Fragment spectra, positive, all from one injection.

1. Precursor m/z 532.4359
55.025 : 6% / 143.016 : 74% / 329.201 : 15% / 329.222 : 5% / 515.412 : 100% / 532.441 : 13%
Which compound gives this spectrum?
Mass differences fit NH3 to 515.412. Tentative formulas, best first: C30H62NO4S+, score 0.25. RT 680 s.

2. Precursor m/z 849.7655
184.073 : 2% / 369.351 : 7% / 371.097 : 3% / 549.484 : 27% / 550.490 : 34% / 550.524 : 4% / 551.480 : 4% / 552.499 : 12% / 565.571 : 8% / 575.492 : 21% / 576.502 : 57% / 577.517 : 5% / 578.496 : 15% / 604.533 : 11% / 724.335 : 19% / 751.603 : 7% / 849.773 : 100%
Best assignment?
Ion formula probably C53H102NO6+. What was isolated is the M+1 isotope of that ion. RT 687 s.

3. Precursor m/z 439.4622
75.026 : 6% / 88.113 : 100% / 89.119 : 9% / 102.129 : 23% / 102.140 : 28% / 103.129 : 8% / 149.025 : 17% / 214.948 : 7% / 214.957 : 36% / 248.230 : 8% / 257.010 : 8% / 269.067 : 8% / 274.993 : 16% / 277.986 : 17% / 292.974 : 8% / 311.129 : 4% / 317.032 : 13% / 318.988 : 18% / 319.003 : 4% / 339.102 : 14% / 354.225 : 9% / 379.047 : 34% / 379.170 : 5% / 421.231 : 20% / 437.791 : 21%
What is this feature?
Small ions: 102.129 C6H16N+, 88.113 C5H14N+. RT 718 s.

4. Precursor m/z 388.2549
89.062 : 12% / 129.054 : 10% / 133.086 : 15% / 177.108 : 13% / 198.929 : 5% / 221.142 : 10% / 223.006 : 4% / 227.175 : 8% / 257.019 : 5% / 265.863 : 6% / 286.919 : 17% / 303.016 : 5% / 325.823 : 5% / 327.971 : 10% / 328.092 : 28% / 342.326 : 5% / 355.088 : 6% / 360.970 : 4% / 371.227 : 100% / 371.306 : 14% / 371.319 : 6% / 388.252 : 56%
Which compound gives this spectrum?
Not annotated. RT 800 s.

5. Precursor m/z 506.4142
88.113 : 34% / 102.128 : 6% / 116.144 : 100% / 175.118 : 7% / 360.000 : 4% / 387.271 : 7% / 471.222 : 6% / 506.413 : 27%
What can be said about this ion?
Small ions: 116.144 C7H18N+, 102.128 C6H16N+, 88.113 C5H14N+. RT 820 s.

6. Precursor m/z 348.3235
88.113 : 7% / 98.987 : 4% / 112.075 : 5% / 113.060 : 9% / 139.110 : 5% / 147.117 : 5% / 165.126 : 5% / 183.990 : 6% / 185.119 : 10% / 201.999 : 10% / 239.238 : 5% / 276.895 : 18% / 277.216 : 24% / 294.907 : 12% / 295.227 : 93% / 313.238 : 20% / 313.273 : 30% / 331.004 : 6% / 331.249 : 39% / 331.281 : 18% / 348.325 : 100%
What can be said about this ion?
Small ions: 147.117 C11H15+, 113.060 C6H9O2+, 88.113 C5H14N+. RT 832 s.

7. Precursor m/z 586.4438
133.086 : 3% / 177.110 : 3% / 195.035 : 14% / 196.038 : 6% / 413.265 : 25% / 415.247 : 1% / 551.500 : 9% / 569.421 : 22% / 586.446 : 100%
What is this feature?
Mass differences fit NH3 to 569.421. Small ions: 133.086 C6H13O3+. RT 946 s.

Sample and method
Run type: pooled QC
Data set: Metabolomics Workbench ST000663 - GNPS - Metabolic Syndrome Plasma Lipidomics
